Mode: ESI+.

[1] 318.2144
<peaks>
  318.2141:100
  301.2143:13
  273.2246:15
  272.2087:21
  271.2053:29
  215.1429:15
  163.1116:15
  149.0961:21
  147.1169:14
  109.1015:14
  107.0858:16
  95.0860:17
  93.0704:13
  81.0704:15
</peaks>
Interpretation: Best ion formula, uncertain: C20H29O3+. What was isolated is the M+1 isotope of that ion. Estimated probability 0.88. RT = 5.1 min

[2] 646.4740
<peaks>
  259.2265:5 <C15H31O3+>
  227.1275:10 <C12H19O4+>
  215.2005:8 <C13H27O2+>
  189.1121:6 <C9H17O4+>
  177.1121:17 <C8H17O4+>
  149.0597:6 <C9H9O2+>
  133.0860:52 <C6H13O3+>
  125.0962:7 <C8H13O+>
  117.0912:9 <C6H13O2+>
  97.1016:5 <C7H13+>
  90.0635:5
  89.0602:100 <C4H9O2+>
  87.0446:9 <C4H7O2+>
  85.1017:19 <C6H13+>
</peaks>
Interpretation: Tentatively CCCCCCCCCOCCOCCOCCOCCOCCOCCOCCOCCOCCOCCOCCO or a related isomer (C31H64O12, [M+NH4]+). Estimated probability 0.51. RT = 5.1 min.
Candidates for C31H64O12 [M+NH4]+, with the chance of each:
CCCCCCCCCOCCOCCOCCOCCOCCOCCOCCOCCOCCOCCOCCO (0.36)
none of these (0.64)

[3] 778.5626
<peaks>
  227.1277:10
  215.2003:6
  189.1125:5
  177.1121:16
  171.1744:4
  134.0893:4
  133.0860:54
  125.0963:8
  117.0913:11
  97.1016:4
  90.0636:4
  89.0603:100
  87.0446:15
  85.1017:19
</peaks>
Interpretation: Low-mass fragments fit 133.0860 C6H13O3+, 125.0963 C8H13O+, 117.0913 C6H13O2+, 89.0603 C4H9O2+, 87.0446 C4H7O2+, 85.1017 C6H13+. Often a marker: 133.0860 (polyethylene glycol unit), 89.0603 (polyethylene glycol unit); isomers are possible. RT = 5.0 min

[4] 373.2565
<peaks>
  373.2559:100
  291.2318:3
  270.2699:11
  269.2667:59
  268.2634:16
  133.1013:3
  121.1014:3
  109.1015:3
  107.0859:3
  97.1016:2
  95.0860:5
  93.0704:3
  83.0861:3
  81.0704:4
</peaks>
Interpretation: Composition C18H38NaO6+; not identified further. This ion alone may not settle the call. RT = 4.8 min

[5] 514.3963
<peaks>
  497.3689:8 <C25H53O9+ loss of NH3>
  371.2276:5 <C16H35O9+ loss of C9H21N>
  259.2268:5 <C15H31O3+>
  215.2005:9 <C13H27O2+>
  177.1122:17 <C8H17O4+>
  171.1744:4
  134.0894:4
  133.0861:53 <C6H13O3+>
  127.1483:3
  117.0913:6 <C6H13O2+>
  90.0636:5
  89.0603:100 <C4H9O2+>
  87.0446:5 <C4H7O2+>
  85.1018:19 <C6H13+>
</peaks>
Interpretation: [M+NH4]+ of C25H52O9; best candidate, uncertain: CCCCCCCCCOCCOCCOCCOCCOCCOCCOCCOCCO. Likely class: Organooxygen compounds. Estimated probability 0.64. RT = 5.0 min.
Candidates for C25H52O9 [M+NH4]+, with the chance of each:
CCCCCCCCCOCCOCCOCCOCCOCCOCCOCCOCCO (0.64)
none of these (0.36)

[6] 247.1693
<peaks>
  247.1690:100 <precursor>
  229.1587:25 <C16H21O+ loss of H2O>
  211.1480:32 <C16H19+ loss of 2 H2O>
  187.1480:49 <C14H19+ loss of C2H4O2>
  145.1011:17 <C11H13+ loss of C5H10O2>
  133.1012:25 <C10H13+ loss of C6H10O2>
  124.0871:89
  121.1014:16 <C9H13+ loss of C7H10O2>
  119.0857:21 <C9H11+ loss of C7H12O2>
  107.0859:20 <C8H11+ loss of C8H12O2>
  105.0702:15 <C8H9+ loss of C8H14O2>
  95.0859:16 <C7H11+ loss of C9H12O2>
  93.0704:17 <C7H9+ loss of C9H14O2>
  91.0547:17 <C7H7+ loss of C9H16O2>
</peaks>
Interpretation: Composition C16H23O2+; not identified further. Estimated probability 1.00. RT = 4.9 min

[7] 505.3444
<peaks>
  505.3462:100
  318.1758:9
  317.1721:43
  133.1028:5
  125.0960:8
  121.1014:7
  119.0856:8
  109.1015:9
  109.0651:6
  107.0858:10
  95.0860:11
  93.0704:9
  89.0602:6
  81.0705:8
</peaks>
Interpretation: Low-mass fragments fit 125.0960 C8H13O+, 121.1014 C9H13+, 119.0856 C9H11+, 109.1015 C8H13+, 109.0651 C7H9O+, 107.0858 C8H11+, 95.0860 C7H11+, 93.0704 C7H9+, 89.0602 C4H9O2+, 81.0705 C6H9+. Often a marker: 89.0602 (polyethylene glycol unit); isomers are possible. RT = 4.8 min

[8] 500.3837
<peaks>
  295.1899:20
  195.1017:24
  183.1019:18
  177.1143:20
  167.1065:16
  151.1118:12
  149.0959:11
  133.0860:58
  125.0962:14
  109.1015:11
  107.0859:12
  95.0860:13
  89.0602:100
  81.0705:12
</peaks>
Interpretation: Low-mass fragments fit 151.1118 C10H15O+, 133.0860 C6H13O3+, 125.0962 C8H13O+, 109.1015 C8H13+, 107.0859 C8H11+, 95.0860 C7H11+, 89.0602 C4H9O2+, 81.0705 C6H9+. Often a marker: 133.0860 (polyethylene glycol unit), 89.0602 (polyethylene glycol unit); isomers are possible. RT = 4.8 min

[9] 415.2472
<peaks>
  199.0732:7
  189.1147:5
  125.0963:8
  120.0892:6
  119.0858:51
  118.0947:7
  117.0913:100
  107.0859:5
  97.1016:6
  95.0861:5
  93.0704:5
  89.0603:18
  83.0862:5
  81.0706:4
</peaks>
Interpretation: Low-mass fragments fit 125.0963 C8H13O+, 119.0858 C9H11+, 117.0913 C6H13O2+, 97.1016 C7H13+, 95.0861 C7H11+, 89.0603 C4H9O2+, 83.0862 C6H11+. Often a marker: 89.0603 (polyethylene glycol unit); isomers are possible. RT = 5.0 min

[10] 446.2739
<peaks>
  446.2748:36 <precursor>
  401.2242:23
  201.1148:28 <C13H15NO+•>
  133.1012:19 <C10H13+>
  133.0648:100 <C9H9O+>
  129.0548:27 <C6H9O3+>
  125.0963:27 <C8H13O+>
  121.1013:24 <C9H13+>
  119.0858:25 <C9H11+>
  109.1015:26 <C8H13+>
  107.0861:29 <C8H11+>
  95.0860:38 <C7H11+>
  93.0703:25 <C7H9+>
  81.0705:29 <C6H9+>
</peaks>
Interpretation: Best ion formula, uncertain: C22H40NO8+. This scan alone may not settle the call. Estimated probability 0.73. RT = 4.8 min

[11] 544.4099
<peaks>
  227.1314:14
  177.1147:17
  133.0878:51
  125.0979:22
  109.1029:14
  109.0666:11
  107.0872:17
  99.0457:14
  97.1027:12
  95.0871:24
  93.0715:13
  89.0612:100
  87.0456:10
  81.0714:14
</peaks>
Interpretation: No annotation. RT = 4.8 min

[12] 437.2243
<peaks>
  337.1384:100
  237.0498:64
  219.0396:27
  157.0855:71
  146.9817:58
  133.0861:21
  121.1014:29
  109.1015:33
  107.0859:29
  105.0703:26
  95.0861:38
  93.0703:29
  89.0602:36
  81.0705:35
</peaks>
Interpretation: Low-mass fragments fit 133.0861 C6H13O3+, 121.1014 C9H13+, 109.1015 C8H13+, 107.0859 C8H11+, 105.0703 C8H9+, 95.0861 C7H11+, 93.0703 C7H9+, 89.0602 C4H9O2+, 81.0705 C6H9+. Often a marker: 133.0861 (polyethylene glycol unit), 89.0602 (polyethylene glycol unit); isomers are possible. RT = 4.8 min

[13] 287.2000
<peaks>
  287.2004:100 <precursor>
  271.1735:22
  270.0404:28
  269.1907:24 <C19H25O+ loss of H2O>
  243.1743:17 <C17H23O+ loss of C2H4O>
  227.1431:53 <C16H19O+ loss of C3H8O>
  214.1307:12
  213.1274:64 <C15H17O+ loss of C4H10O>
  171.0804:38 <C12H11O+ loss of C7H16O>
  109.1015:13 <C8H13+ loss of C11H14O2>
  106.0867:24
  95.0860:13 <C7H11+ loss of C12H16O2>
  88.0763:12
  83.0861:18 <C6H11+>
</peaks>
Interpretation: Likely formula C19H26O2 ([M+H]+, ion C19H27O2+). Estimated probability 0.84. RT = 5.0 min

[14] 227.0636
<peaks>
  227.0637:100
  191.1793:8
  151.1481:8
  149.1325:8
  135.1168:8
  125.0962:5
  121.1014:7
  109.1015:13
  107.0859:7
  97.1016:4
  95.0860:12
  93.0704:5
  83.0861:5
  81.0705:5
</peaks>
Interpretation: Not annotated. RT = 4.9 min

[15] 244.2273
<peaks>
  244.2271:100 <precursor>
  228.2039:17
  227.2004:95 <C14H27O2+ loss of NH3>
  226.2163:25 <C14H28NO+ loss of H2O>
  189.1124:7
  183.1745:16 <C12H23O+ loss of C2H7NO>
  125.0963:10 <C8H13O+ loss of C6H17NO>
  123.1171:7 <C9H15+ loss of C5H15NO2>
  109.1016:27 <C8H13+ loss of C6H17NO2>
  97.1017:15 <C7H13+ loss of C7H17NO2>
  95.0860:41 <C7H11+ loss of C7H19NO2>
  85.1018:25 <C6H13+ loss of C8H17NO2>
  83.0861:15 <C6H11+ loss of C8H19NO2>
  81.0705:16 <C6H9+ loss of C8H21NO2>
</peaks>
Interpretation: Tentatively N-lauroylethanolamine, CCCCCCCCCCCC(=O)NCCO or a related isomer (C14H29NO2, [M+H]+). Estimated probability 0.51. RT = 5.0 min.
Candidates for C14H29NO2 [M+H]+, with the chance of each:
N-lauroylethanolamine, CCCCCCCCCCCC(=O)NCCO (0.51)
N-(3-hydroxypropyl)undecanamide, CCCCCCCCCCC(=O)NCCCO (0.11)
2-aminoethyl dodecanoate, CCCCCCCCCCCC(=O)OCCN (0.05)
none of these (0.33)

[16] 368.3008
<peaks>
  352.2782:9
  351.2741:32 <C18H39O6+ loss of NH3>
  239.1487:19 <C10H23O6+ loss of C8H19N>
  201.1850:9 <C12H25O2+ loss of C6H17NO4>
  189.1146:6
  177.1123:12 <C8H17O4+ loss of C10H25NO2>
  133.0860:54 <C6H13O3+>
  125.0962:9 <C8H13O+>
  107.0859:8 <C8H11+>
  97.1017:6 <C7H13+>
  95.0860:9 <C7H11+>
  93.0704:7 <C7H9+>
  89.0602:100 <C4H9O2+>
  81.0705:8 <C6H9+>
</peaks>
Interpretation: Tentatively 3,6,9,12,15-Pentaoxatricosan-1-ol, CCCCCCCCOCCOCCOCCOCCOCCO or a related isomer (C18H38O6, [M+NH4]+). Estimated probability 0.50. RT = 4.8 min.
Candidates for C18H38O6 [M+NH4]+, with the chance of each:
3,6,9,12,15-Pentaoxatricosan-1-ol, CCCCCCCCOCCOCCOCCOCCOCCO (0.36)
none of these (0.64)

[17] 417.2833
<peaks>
  417.2822:100 <precursor>
  401.2167:7
  383.2442:8
  229.1429:9 <C12H21O4+ loss of C8H21NaO3>
  201.1120:21 <C10H17O4+>
  183.1018:5 <C10H15O3+>
  147.0652:6 <C6H11O4+>
  129.0548:10 <C6H9O3+>
  125.0962:4 <C8H13O+>
  119.0857:4 <C9H11+>
  111.0444:8 <C6H7O2+>
  109.1015:11 <C8H13+>
  95.0860:5 <C7H11+>
  93.0704:4 <C7H9+>
</peaks>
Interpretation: Likely formula C20H42O7 ([M+Na]+, ion C20H42NaO7+). This ion alone may not settle the call. Estimated probability 0.80. RT = 4.8 min

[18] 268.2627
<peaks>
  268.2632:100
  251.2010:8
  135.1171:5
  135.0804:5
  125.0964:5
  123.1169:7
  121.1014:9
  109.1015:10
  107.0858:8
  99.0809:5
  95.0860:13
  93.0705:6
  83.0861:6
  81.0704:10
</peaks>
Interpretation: Formula candidates: C17H34NO+, score 0.52. Under C17H34NO+: fragments: 135.1171 C10H15+, 125.0964 C8H13O+, 123.1169 C9H15+, 121.1014 C9H13+, 109.1015 C8H13+, 107.0858 C8H11+, 99.0809 C6H11O+, 95.0860 C7H11+, 93.0705 C7H9+, 83.0861 C6H11+, 81.0704 C6H9+. RT = 4.9 min

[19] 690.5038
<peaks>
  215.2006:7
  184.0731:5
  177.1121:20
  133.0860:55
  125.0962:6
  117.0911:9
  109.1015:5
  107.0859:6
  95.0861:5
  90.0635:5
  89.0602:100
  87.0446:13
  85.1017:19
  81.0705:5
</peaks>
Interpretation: Formula candidates: C37H73NO8P+, score 0.13. Low-mass fragments fit 133.0860 C6H13O3+, 125.0962 C8H13O+, 117.0911 C6H13O2+, 109.1015 C8H13+, 107.0859 C8H11+, 95.0861 C7H11+, 89.0602 C4H9O2+, 87.0446 C4H7O2+, 85.1017 C6H13+. Often a marker: 133.0860 (polyethylene glycol unit), 89.0602 (polyethylene glycol unit); isomers are possible. RT = 5.1 min

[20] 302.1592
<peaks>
  257.2262:14
  255.2106:16
  159.1168:11 <C12H15+ loss of C2H9NO6>
  147.1169:11 <C11H15+ loss of C3H9NO6>
  133.1013:14 <C10H13+ loss of C4H11NO6>
  131.0856:12 <C10H11+ loss of C4H13NO6>
  123.1170:100 <C9H15+ loss of C5H9NO6>
  109.1015:17 <C8H13+ loss of C6H11NO6>
  107.0858:15 <C8H11+ loss of C6H13NO6>
  95.0860:19 <C7H11+>
  93.0704:12 <C7H9+>
  88.0762:12 <C4H10NO+>
  83.0497:36 <C5H7O+>
  81.0705:22 <C6H9+>
</peaks>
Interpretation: Best ion formula, uncertain: C14H24NO6+. Estimated probability 0.82. RT = 5.0 min

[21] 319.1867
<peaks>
  273.2209:36
  170.1175:29 <C9H16NO2+ loss of C5H11NO4>
  147.1167:13 <C11H15+ loss of C3H12N2O6>
  125.0963:58 <C8H13O+ loss of C6H14N2O5>
  123.1171:100 <C9H15+ loss of C5H12N2O6>
  122.1093:33
  109.1015:17 <C8H13+>
  107.0859:36 <C8H11+>
  95.0861:16 <C7H11+>
  86.0606:27 <C4H8NO+>
  84.0450:76 <C4H6NO+>
  83.0861:16 <C6H11+>
  83.0497:37 <C5H7O+>
  81.0705:20 <C6H9+>
</peaks>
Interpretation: Best ion formula, uncertain: C14H27N2O6+. This ion alone may not settle the call. Estimated probability 0.65. RT = 5.0 min

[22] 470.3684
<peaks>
  454.3448:5
  453.3416:15 <C23H49O8+ loss of NH3>
  327.2009:9 <C14H31O8+ loss of C9H21N>
  259.2267:6
  215.2004:9 <C13H27O2+>
  177.1121:18 <C8H17O4+>
  171.1742:5 <C11H23O+>
  134.0893:4
  133.0860:55 <C6H13O3+>
  127.1482:4 <C9H19+>
  117.0912:5 <C6H13O2+>
  90.0634:4
  89.0602:100 <C4H9O2+>
  85.1017:19 <C6H13+>
</peaks>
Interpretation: [M+NH4]+ of C23H48O8; best candidate, uncertain: CCCCCCCCCOCCOCCOCCOCCOCCOCCOCCO. Estimated probability 0.62. RT = 5.1 min.
Candidates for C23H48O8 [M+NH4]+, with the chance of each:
CCCCCCCCCOCCOCCOCCOCCOCCOCCOCCO (0.62)
none of these (0.38)

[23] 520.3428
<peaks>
  520.3487:38
  193.0859:11 <C11H13O3+>
  184.0733:100 <C5H15NO4P+>
  163.0751:11 <C10H11O2+>
  149.0597:75 <C9H9O2+>
  133.0859:11
  107.0858:10 <C8H11+>
  105.0338:13 <C7H5O+>
  104.1074:72 <C5H14NO+>
  95.0860:11 <C7H11+>
  93.0703:9 <C7H9+>
  89.0602:21
  86.0970:15 <C5H12N+>
  81.0704:9 <C6H9+>
</peaks>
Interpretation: Likely formula C26H50NO7P ([M+H]+, ion C26H51NO7P+). Estimated probability 0.92. RT = 5.1 min

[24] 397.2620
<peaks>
  325.1738:6
  324.1705:24 <C19H22N3O2+ loss of C4H11N>
  299.1943:15
  298.1912:57 <C18H24N3O+ loss of C5H9NO>
  189.1121:6
  132.0445:25 <C8H6NO+>
  125.0963:10 <C8H13O+>
  109.1016:11 <C8H13+>
  107.0858:7 <C8H11+>
  107.0689:9
  106.0655:100 <C7H8N+>
  97.1016:7 <C7H13+>
  95.0861:8 <C7H11+>
  81.0705:7 <C6H9+>
</peaks>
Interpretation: Likely formula C23H32N4O2 ([M+H]+, ion C23H33N4O2+). Estimated probability 0.78. RT = 4.8 min.
Candidates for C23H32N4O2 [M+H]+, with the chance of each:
CCCCNC(=O)Nc1ccc(Cc2ccc(NC(=O)NCCCC)cc2)cc1 (0.43)
CC(C)CNC(=O)Nc1ccc(Cc2ccc(NC(=O)NCC(C)C)cc2)cc1 (0.05)
none of these (0.52)

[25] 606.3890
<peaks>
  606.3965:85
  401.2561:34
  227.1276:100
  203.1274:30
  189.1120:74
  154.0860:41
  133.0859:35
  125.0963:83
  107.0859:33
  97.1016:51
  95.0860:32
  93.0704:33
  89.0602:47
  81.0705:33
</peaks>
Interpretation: Low-mass fragments fit 133.0859 C6H13O3+, 125.0963 C8H13O+, 107.0859 C8H11+, 97.1016 C7H13+, 95.0860 C7H11+, 93.0704 C7H9+, 89.0602 C4H9O2+, 81.0705 C6H9+. Often a marker: 133.0859 (polyethylene glycol unit), 89.0602 (polyethylene glycol unit); isomers are possible. RT = 5.0 min

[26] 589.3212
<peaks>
  415.2323:19 <C21H35O8+ loss of C8H14O4>
  401.2167:40 <C20H33O8+ loss of C9H16O4>
  397.2220:18 <C21H33O7+ loss of C8H16O5>
  383.2060:36 <C20H31O7+>
  245.1379:18 <C12H21O5+>
  227.1276:100 <C12H19O4+>
  213.1119:43 <C11H17O4+>
  189.1120:60 <C9H17O4+>
  175.0965:28 <C8H15O4+>
  153.0909:22 <C9H13O2+>
  125.0962:60 <C8H13O+>
  111.0807:17 <C7H11O+>
  97.1016:41 <C7H13+>
  83.0861:33 <C6H11+>
</peaks>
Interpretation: Best ion formula, uncertain: C29H49O12+. RT = 4.8 min

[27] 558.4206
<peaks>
  541.3949:7 <C27H57O10+ loss of NH3>
  259.2266:5 <C15H31O3+>
  221.1380:4
  215.2004:9 <C13H27O2+>
  177.1121:17 <C8H17O4+>
  171.1743:4 <C11H23O+>
  134.0893:4
  133.0860:55 <C6H13O3+>
  127.1483:4 <C9H19+>
  117.0913:8 <C6H13O2+>
  90.0634:5
  89.0602:100 <C4H9O2+>
  87.0446:6 <C4H7O2+>
  85.1017:20 <C6H13+>
</peaks>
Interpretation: [M+NH4]+ of C27H56O10; best candidate, uncertain: CCCCCCCCCOCCOCCOCCOCCOCCOCCOCCOCCOCCO. Likely class: Organooxygen compounds. Estimated probability 0.70. RT = 5.1 min.
Candidates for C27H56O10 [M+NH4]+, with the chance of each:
CCCCCCCCCOCCOCCOCCOCCOCCOCCOCCOCCOCCO (0.70)
none of these (0.30)

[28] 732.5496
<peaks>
  233.1746:13 <C12H25O4+>
  227.1277:13 <C12H19O4+>
  189.1146:9
  177.1123:7 <C8H17O4+>
  175.1329:40 <C9H19O3+>
  133.0861:19 <C6H13O3+>
  125.0963:11 <C8H13O+>
  118.0947:7
  117.0913:100 <C6H13O2+>
  115.0756:18 <C6H11O2+>
  99.0808:8 <C6H11O+>
  97.1016:8 <C7H13+>
  89.0603:36 <C4H9O2+>
  87.0447:9 <C4H7O2+>
</peaks>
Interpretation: [M+NH4]+ of C36H74O13; best candidate, uncertain: PPG (12), CC(O)COC(C)COC(C)COC(C)COC(C)COC(C)COC(C)COC(C)COC(C)COC(C)COC(C)COC(C)CO. Estimated probability 0.69. RT = 5.0 min.
Candidates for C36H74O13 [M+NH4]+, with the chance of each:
PPG (12), CC(O)COC(C)COC(C)COC(C)COC(C)COC(C)COC(C)COC(C)COC(C)COC(C)COC(C)COC(C)CO (0.69)
OCCCOCCCOCCCOCCCOCCCOCCCOCCCOCCCOCCCOCCCOCCCOCCCO (0.05)
none of these (0.26)

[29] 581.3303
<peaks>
  581.3281:100 <precursor>
  227.1276:40 <C12H19O4+>
  189.1121:27 <C9H17O4+>
  133.1013:16 <C10H13+>
  125.0963:46 <C8H13O+>
  119.0859:15 <C9H11+>
  109.1016:24 <C8H13+>
  107.0859:26 <C8H11+>
  98.9846:41
  97.1017:25 <C7H13+>
  95.0860:25 <C7H11+>
  93.0704:20 <C7H9+>
  89.0603:15 <C4H9O2+>
  81.0706:23 <C6H9+>
</peaks>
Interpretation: Likely formula C29H50O10 ([M+Na]+, ion C29H50NaO10+). This ion alone may not settle the call. Estimated probability 0.75. RT = 5.0 min

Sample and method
Source given for the study: environmental samples
Acquired on: Q Exactive
Study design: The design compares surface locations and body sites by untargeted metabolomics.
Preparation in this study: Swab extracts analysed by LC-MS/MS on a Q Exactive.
Sample metadata: area: Driver; material: car surface swab
Study: MS Human habitat Group 3
